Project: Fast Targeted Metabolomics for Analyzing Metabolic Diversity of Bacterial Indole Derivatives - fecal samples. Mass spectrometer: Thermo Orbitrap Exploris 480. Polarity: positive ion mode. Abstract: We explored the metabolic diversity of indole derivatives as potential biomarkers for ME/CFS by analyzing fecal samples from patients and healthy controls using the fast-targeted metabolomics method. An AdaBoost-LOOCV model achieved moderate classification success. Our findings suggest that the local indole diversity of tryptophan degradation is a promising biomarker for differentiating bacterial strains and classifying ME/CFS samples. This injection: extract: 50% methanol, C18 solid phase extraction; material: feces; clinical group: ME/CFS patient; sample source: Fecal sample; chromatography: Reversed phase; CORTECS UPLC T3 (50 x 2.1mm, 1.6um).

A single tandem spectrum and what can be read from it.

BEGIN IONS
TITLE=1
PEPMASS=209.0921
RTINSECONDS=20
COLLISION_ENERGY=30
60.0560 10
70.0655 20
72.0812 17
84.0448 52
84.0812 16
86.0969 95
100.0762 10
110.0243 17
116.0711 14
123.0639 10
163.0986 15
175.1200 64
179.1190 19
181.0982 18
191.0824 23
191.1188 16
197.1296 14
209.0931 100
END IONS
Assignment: Ion formula probably C10H13N2O3+.
